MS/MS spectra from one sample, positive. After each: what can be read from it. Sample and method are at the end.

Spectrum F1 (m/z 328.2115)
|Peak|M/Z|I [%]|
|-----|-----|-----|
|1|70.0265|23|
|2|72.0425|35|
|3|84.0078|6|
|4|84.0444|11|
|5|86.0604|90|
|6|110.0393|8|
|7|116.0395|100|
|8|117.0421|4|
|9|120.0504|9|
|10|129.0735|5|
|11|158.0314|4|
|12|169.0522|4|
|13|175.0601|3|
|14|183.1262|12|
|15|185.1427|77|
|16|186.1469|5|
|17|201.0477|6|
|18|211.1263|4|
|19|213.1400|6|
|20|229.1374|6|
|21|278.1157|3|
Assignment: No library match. No confident formula. By mass alone: 86.0604 C4H8NO+, 84.0444 C4H6NO+, 84.0078 C3H2NO2+. Retention time: 2.3 min.

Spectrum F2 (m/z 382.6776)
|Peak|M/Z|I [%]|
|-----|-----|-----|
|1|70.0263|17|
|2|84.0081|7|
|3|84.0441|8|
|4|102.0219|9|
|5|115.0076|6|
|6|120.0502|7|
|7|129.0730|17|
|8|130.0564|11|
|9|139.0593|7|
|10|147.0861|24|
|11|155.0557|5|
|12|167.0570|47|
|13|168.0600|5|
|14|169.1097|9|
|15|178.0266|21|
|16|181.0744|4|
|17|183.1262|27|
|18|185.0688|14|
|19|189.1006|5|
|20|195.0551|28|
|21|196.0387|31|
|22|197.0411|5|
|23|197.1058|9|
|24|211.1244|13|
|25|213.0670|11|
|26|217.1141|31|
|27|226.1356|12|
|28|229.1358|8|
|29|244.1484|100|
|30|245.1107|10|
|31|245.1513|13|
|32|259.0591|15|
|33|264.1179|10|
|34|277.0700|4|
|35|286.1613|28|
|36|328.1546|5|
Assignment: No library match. No confident formula. By mass alone: 84.0441 C4H6NO+, 84.0081 C3H2NO2+. Retention time: 2.4 min.

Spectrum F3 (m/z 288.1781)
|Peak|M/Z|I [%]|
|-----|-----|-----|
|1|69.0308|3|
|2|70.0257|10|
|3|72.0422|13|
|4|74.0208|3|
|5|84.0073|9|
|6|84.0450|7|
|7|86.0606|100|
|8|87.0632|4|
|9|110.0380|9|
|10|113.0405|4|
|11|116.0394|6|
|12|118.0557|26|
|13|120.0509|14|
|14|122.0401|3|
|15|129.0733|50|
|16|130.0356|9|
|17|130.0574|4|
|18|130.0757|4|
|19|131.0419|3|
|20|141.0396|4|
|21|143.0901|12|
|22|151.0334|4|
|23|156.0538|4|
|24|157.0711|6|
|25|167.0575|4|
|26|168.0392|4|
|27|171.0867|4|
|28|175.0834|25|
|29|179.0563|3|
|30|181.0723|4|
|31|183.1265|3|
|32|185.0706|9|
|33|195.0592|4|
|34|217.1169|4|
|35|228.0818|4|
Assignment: Likely magnesium adduct ion: MgC11H26N3O4+. Retention time: 2.4 min.

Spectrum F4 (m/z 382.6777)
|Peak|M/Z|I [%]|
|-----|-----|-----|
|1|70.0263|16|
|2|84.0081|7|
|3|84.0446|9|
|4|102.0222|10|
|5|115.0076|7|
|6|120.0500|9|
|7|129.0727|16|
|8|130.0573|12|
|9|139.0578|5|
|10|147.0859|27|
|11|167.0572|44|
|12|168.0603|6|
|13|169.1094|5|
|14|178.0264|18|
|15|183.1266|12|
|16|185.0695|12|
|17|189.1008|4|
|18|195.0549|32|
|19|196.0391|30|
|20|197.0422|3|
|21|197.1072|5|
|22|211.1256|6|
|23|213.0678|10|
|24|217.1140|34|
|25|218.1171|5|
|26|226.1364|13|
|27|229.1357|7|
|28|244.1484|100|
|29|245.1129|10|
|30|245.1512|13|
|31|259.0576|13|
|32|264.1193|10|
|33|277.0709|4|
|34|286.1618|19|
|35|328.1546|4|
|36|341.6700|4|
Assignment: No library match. No confident formula. By mass alone: 84.0446 C4H6NO+, 84.0081 C3H2NO2+. Retention time: 2.4 min.

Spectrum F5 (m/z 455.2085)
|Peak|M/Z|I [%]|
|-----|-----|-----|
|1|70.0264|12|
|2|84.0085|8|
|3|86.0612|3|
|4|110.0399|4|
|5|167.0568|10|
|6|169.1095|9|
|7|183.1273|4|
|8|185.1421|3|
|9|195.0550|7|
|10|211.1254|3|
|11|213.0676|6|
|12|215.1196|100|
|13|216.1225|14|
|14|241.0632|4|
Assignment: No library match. No confident formula. By mass alone: 167.0568 C6H7N4O2+, 84.0085 C3H2NO2+. Retention time: 2.4 min.

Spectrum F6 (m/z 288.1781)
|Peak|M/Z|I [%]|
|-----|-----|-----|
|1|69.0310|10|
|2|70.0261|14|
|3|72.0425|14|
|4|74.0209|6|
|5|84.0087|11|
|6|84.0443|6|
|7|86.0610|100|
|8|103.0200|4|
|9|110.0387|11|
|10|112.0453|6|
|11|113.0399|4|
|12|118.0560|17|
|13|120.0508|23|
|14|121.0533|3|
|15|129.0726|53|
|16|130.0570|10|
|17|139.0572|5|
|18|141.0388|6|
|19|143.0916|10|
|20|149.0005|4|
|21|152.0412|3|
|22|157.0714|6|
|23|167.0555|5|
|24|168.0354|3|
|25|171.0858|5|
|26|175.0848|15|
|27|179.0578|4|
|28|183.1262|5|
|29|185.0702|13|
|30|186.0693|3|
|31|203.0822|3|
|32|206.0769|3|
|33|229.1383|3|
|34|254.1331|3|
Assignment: Likely magnesium adduct ion: MgC11H26N3O4+. Retention time: 2.4 min.

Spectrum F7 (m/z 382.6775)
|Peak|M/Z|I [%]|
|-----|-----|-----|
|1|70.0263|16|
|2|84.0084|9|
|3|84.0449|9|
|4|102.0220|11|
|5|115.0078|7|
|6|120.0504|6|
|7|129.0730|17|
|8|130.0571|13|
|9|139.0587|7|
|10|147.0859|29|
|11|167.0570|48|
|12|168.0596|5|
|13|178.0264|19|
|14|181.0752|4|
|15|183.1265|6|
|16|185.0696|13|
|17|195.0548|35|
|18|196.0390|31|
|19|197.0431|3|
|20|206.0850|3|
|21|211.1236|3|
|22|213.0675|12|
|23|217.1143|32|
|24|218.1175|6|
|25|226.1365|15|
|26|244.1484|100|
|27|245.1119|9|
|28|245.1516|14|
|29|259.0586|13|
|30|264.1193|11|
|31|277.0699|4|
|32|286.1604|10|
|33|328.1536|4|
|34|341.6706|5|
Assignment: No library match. No confident formula. By mass alone: 84.0449 C4H6NO+, 84.0084 C3H2NO2+. Retention time: 2.4 min.

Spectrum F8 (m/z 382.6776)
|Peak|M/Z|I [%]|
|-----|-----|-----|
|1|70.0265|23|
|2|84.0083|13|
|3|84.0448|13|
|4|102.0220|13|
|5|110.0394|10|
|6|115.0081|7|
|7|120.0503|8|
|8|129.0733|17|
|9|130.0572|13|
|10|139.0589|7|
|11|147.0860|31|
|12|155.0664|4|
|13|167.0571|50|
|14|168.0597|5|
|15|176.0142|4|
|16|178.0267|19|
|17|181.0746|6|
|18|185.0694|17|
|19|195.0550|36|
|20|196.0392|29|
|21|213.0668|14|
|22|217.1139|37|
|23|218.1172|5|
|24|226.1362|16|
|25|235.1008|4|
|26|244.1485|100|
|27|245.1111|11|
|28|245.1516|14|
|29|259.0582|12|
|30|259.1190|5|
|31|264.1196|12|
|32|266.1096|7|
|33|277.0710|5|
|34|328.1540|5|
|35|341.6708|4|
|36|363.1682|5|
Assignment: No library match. No confident formula. By mass alone: 84.0448 C4H6NO+, 84.0083 C3H2NO2+. Retention time: 2.5 min.

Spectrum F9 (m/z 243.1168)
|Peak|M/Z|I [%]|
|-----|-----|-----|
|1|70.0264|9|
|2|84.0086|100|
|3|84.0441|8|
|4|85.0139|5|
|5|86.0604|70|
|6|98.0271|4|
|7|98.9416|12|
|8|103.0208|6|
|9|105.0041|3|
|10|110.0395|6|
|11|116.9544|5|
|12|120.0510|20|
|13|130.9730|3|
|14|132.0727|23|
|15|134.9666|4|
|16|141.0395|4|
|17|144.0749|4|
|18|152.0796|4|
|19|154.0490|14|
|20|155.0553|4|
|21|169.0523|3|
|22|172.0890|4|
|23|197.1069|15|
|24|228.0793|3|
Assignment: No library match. Candidate ion formulas, none certain: C11H19N2O2S+, score 0.13. By mass alone: 86.0604 C4H8NO+, 84.0441 C4H6NO+, 84.0086 C3H2NO2+. Retention time: 2.5 min.

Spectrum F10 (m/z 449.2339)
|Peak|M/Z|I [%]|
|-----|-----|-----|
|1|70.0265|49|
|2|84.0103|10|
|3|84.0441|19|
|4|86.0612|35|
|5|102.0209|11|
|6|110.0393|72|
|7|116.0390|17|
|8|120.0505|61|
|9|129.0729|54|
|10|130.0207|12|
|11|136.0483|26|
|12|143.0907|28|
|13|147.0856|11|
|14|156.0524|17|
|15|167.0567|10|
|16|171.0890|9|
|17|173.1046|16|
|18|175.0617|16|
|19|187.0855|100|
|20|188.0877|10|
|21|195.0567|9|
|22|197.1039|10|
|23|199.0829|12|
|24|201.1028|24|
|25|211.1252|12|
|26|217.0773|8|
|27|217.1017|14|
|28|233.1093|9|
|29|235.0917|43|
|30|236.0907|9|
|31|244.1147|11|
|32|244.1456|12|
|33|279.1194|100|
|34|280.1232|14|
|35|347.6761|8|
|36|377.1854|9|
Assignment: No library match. No confident formula. By mass alone: 167.0567 C6H7N4O2+, 84.0441 C4H6NO+. Commonly read as 84.0441 (glutamate or glutamine fragment), though other structures fit. Retention time: 2.5 min.

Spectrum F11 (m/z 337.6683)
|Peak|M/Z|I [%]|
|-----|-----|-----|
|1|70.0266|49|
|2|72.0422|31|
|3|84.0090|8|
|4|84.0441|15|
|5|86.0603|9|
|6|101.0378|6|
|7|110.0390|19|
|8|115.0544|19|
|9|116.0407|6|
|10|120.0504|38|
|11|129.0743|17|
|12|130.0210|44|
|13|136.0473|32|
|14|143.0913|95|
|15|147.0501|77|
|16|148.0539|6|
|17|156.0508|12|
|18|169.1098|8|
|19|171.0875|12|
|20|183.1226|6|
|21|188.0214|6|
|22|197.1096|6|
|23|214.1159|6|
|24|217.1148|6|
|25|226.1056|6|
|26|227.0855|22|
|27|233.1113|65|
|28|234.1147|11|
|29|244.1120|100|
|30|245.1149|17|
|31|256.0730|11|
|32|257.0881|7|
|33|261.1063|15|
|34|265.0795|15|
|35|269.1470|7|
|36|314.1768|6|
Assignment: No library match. No confident formula. By mass alone: 115.0544 C9H7+, 86.0603 C4H8NO+, 84.0441 C4H6NO+. Retention time: 2.6 min.

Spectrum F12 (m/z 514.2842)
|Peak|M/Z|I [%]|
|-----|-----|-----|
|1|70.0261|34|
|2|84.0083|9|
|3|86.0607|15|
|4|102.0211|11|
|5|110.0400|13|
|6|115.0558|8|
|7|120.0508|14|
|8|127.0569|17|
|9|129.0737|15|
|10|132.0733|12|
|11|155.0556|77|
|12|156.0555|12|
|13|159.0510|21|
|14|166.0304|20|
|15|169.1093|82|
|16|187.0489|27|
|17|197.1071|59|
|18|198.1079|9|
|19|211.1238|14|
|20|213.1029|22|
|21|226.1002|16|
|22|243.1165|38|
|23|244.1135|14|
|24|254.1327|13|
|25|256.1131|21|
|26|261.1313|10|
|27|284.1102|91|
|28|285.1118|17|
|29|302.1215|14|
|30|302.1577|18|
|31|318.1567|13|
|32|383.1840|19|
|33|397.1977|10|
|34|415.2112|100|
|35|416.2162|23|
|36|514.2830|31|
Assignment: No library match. No confident formula. By mass alone: 156.0555 C9H6N3+, 84.0083 C3H2NO2+. Retention time: 2.6 min.

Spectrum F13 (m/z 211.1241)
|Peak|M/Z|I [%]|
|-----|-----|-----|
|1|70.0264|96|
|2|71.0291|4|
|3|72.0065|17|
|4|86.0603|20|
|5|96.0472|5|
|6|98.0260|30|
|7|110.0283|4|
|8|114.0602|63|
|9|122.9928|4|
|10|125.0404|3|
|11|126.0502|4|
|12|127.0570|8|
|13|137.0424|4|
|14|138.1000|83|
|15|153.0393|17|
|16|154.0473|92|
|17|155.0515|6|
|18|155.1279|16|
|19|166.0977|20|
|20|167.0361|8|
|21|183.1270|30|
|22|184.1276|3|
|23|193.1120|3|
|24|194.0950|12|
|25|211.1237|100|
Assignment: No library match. No confident formula. Retention time: 2.7 min.

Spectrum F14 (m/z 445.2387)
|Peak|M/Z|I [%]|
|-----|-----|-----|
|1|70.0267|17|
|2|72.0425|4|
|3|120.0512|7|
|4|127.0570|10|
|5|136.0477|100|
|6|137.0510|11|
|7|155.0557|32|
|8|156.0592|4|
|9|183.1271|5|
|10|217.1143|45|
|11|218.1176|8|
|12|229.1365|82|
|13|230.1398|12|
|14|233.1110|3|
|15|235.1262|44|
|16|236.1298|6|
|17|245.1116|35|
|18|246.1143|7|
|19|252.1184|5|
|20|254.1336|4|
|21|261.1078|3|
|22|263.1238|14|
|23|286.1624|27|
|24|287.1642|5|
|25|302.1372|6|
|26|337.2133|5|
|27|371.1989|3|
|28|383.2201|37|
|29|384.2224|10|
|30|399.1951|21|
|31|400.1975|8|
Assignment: Likely magnesium adduct ion: MgC17H38N2O8Na+. Retention time: 3.4 min.

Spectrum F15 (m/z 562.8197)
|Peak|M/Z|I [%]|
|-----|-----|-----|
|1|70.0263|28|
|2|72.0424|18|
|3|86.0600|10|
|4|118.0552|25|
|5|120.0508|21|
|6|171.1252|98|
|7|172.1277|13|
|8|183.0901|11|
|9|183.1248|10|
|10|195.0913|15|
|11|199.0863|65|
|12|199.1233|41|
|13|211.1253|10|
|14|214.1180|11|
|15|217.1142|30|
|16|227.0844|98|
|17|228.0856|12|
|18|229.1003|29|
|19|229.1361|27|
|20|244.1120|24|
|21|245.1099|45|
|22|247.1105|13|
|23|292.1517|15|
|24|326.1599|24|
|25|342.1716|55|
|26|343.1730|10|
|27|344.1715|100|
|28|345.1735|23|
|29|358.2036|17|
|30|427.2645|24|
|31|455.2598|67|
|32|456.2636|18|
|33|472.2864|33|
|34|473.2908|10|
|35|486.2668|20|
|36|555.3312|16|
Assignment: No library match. No confident formula. By mass alone: 86.0600 C4H8NO+. Retention time: 3.4 min.

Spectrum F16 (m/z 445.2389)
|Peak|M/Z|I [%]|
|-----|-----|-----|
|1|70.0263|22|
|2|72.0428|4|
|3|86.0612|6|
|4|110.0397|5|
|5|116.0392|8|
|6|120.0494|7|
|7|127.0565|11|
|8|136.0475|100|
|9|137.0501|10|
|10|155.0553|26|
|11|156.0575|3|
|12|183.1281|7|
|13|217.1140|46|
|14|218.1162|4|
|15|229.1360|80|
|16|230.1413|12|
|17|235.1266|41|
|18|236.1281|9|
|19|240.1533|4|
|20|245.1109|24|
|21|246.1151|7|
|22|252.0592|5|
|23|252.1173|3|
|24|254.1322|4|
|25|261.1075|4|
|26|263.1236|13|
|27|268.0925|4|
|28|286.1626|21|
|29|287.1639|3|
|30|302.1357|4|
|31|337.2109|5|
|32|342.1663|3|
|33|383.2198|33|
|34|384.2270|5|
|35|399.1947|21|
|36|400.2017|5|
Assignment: Likely magnesium adduct ion: MgC17H38N2O8Na+. Retention time: 3.4 min.

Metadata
Sample origin: Staphylococcus sp.
MS platform: impact HD
Study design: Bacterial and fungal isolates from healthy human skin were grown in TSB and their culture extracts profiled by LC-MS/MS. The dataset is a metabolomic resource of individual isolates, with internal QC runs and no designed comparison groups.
Setting: human skin isolate
Extract: SPE HLB, 100% MeOH elution
Material: culture extract of skin isolate
Medium: TSB
Project: Human Skin Microbiome Isolates
Keywords: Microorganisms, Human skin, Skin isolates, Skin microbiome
